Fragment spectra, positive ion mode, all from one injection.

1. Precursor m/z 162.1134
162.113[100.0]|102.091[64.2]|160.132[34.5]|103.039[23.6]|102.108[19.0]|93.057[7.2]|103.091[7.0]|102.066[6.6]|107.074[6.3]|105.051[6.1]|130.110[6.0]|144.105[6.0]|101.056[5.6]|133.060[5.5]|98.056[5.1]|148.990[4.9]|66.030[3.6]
Composition C7H16NO3+; not identified further. This scan alone may not settle the call. Estimated probability 0.93. RT = 0.3 min.
Fragment ions: 93.057: C6H7N+• | 102.091: C5H12NO+ (C2H4O2 lost) | 103.039: C4H7O3+ (C3H9N lost) | 162.113: C7H16NO3+ precursor

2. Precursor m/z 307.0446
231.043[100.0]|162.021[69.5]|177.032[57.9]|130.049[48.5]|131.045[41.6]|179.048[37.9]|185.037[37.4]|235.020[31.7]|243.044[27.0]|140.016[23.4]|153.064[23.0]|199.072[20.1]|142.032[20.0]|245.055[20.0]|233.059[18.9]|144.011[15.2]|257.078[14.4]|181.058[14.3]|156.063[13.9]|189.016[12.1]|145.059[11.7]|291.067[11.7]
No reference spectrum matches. No formula scored well. Fragments with one fitting formula: 130.049 C5H8NO3+. RT = 0.4 min

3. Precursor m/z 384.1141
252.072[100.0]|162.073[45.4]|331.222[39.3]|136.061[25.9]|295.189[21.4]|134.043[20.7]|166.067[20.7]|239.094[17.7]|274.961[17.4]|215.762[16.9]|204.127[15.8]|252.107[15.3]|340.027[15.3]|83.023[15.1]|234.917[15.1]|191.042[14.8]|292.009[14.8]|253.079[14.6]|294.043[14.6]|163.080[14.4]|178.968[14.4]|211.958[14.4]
Likely S-N6-succinyladenosine, O=C(O)CC(Nc1ncnc2c1ncn2C1OC(CO)C(O)C1O)C(=O)O or a close isomer (C14H17N5O8, [M+H]+). Estimated probability 0.76. RT = 0.7 min.
Structure candidates for C14H17N5O8 [M+H]+, most likely first: S-N6-succinyladenosine, O=C(O)CC(Nc1ncnc2c1ncn2C1OC(CO)C(O)C1O)C(=O)O: 47% | Nc1nc2c(c(=O)[nH]1)n(CC=CC(=O)O)c(=O)n2C1OC(CO)C(O)C1O: 3% | other: 50%
Fragment ions: 83.023: C3H3N2O+ | 134.043: C4H8NO4+ | 136.061: C5H6N5+ | 178.968: C3HNO8+• | 252.072: C9H10N5O4+ (C5H8O4 lost)

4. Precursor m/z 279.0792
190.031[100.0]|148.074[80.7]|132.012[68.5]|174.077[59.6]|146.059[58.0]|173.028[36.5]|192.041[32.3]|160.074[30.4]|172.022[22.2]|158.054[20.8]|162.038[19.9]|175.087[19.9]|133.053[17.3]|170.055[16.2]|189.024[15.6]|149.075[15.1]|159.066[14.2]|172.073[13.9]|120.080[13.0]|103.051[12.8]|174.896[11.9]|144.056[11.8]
Tentatively O=C(O)C1CSC(Cc2c[nH]c3ccc(O)cc23)N1 (C13H14N2O3S, [M+H]+). Estimated probability 0.54. RT = 1.1 min.
Structure candidates for C13H14N2O3S [M+H]+, most likely first: O=C(O)C1CSC(Cc2c[nH]c3ccc(O)cc23)N1: 54% | other: 46%
Fragment ions: 103.051: C3H7N2O2+ (C10H8OS lost) | 120.080: C8H10N+ (C5H5NO3S lost) | 132.012: C4H6NO2S+ (C9H9NO lost) | 144.056: C10H8O+• | 146.059: C9H8NO+ (C4H7NO2S lost) | 148.074: C9H10NO+ (C4H5NO2S lost) | 159.066: C10H9NO+• | 160.074: C10H10NO+ (C3H5NO2S lost) | 172.022: C10H6NS+ (C3H9NO3 lost) | 173.028: C10H7NS+• | 174.077: C10H10N2O+• | 175.087: C10H11N2O+ (C3H4O2S lost) | 189.024: C10H7NOS+• | 190.031: C10H8NOS+ (C3H7NO2 lost)

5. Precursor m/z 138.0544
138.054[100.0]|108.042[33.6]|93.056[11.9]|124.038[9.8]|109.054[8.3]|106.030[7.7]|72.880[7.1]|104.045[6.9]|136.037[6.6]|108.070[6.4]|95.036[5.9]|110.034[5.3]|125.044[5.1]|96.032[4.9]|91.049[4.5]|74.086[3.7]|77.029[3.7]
Composition C7H8NO2+; not identified further. RT = 1.2 min

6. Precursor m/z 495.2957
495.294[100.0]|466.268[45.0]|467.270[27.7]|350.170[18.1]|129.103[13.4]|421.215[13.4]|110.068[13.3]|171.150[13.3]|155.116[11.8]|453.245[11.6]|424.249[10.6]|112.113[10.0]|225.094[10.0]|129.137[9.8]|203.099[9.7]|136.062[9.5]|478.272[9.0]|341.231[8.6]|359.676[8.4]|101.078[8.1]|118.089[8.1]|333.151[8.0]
Composition C28H39N4O4+; not identified further. This scan alone may not settle the call. RT = 3.0 min

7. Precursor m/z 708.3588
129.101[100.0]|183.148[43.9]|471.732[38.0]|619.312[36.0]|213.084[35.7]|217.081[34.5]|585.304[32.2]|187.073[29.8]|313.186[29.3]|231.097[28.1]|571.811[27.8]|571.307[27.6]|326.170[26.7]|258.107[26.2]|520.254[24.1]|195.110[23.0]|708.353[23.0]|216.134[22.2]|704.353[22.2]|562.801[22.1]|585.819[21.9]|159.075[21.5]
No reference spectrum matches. No formula scored well. Fragments with one fitting formula: 159.075 C6H11N2O3+. RT = 3.0 min

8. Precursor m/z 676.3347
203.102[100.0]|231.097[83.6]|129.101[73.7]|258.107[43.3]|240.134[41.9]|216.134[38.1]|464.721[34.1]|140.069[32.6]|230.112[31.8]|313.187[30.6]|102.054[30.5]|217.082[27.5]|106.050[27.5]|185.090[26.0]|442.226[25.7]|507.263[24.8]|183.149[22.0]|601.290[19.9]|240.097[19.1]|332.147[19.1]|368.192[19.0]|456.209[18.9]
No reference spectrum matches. No formula scored well. Fragments with one fitting formula: 106.050 C3H8NO3+, 102.054 C4H8NO2+. RT = 3.1 min

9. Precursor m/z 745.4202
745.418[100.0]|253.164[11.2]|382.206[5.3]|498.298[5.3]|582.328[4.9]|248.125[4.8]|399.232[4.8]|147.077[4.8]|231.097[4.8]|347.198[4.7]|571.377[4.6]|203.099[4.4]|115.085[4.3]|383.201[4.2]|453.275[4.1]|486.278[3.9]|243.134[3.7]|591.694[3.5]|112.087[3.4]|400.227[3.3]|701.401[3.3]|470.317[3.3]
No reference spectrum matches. No formula scored well. Fragments with one fitting formula: 115.085 C5H11N2O+. RT = 3.1 min

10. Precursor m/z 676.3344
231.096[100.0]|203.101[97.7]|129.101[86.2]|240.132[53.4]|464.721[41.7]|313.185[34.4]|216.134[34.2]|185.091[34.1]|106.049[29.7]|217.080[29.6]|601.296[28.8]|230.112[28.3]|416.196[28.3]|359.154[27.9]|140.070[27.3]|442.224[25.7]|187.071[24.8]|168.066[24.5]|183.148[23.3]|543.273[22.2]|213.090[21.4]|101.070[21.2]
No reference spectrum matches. No formula scored well. Fragments with one fitting formula: 106.049 C3H8NO3+, 101.070 C4H9N2O+. RT = 3.1 min

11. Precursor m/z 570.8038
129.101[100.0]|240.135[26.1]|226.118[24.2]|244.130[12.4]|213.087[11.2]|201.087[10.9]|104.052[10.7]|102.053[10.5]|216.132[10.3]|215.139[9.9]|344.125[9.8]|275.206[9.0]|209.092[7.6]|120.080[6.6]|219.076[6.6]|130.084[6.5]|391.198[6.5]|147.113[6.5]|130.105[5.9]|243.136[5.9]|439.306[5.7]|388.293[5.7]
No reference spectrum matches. No formula scored well. Fragments with one fitting formula: 120.080 C8H10N+, 102.053 C4H8NO2+. RT = 3.6 min

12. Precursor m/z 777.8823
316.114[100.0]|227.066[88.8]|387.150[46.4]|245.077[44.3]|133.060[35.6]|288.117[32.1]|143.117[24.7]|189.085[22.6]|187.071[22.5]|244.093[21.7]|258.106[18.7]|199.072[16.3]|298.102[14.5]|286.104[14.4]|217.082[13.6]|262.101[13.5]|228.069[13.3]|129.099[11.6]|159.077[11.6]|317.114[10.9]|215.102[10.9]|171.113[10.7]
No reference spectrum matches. No formula scored well. RT = 3.8 min

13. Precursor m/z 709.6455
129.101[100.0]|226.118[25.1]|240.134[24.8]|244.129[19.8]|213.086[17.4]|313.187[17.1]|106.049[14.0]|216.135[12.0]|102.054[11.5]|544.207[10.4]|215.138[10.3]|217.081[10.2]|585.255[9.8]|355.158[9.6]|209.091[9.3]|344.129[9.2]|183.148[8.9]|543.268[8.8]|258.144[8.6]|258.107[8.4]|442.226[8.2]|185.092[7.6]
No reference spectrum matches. Candidate ion formulas, none certain: C43H85N2O5+ (80% of fragment height). Fragments with one fitting formula: 106.049 C3H8NO3+, 102.054 C4H8NO2+. RT = 3.8 min

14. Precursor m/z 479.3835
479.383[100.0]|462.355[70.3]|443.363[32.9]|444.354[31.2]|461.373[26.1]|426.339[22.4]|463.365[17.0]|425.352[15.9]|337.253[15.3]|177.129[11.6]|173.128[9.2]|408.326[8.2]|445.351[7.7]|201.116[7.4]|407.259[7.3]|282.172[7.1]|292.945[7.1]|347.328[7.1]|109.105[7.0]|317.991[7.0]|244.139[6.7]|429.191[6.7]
[M+H]+ of C28H50N2O4; a weak lead is Putrescine-CA, CC(CCC(=O)NCCCCN)C1CCC2C3C(O)CC4CC(O)CCC4(C)C3CC(O)C12C or something close to it. Estimated probability 0.59. RT = 4.9 min.
Structure candidates for C28H50N2O4 [M+H]+, most likely first: Putrescine-CA, CC(CCC(=O)NCCCCN)C1CCC2C3C(O)CC4CC(O)CCC4(C)C3CC(O)C12C: 22% | CC(CCC(=O)NCCCCN)C1CCC2C3C(O)C(O)C4CC(O)CCC4(C)C3CCC12C (in silico): 10% | CC(CCC(=O)NCCN(C)C)C1CCC2C3C(O)CC4CC(O)CCC4(C)C3CC(O)C12C: 5% | other: 63%
Fragment ions: 173.128: C8H17N2O2+ | 347.328: C24H43O+ (C4H8N2O3 lost) | 408.326: C28H42NO+ (H9NO3 lost) | 425.352: C28H45N2O+ (3 H2O lost) | 443.363: C28H47N2O2+ (2 H2O lost) | 445.351: C28H47NO3+• | 461.373: C28H49N2O3+ (H2O lost) | 462.355: C28H48NO4+ (NH3 lost) | 463.365: C28H49NO4+• | 479.383: C28H51N2O4+ precursor

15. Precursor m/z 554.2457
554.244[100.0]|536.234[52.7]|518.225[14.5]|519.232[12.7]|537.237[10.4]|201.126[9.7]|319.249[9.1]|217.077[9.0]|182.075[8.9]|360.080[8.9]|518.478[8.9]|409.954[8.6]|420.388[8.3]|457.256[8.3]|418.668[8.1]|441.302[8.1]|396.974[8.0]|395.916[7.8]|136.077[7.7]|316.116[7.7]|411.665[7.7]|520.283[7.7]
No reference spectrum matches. No formula scored well. Mass differences fit H2O to 536.234, 2 H2O to 518.225. RT = 5.0 min

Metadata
Species: Mus musculus
MS platform: maXis
Preparation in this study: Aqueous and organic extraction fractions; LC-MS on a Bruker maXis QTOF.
Extract: aqueous
Project: Mouse dataset
Tags: Mouse
Accession: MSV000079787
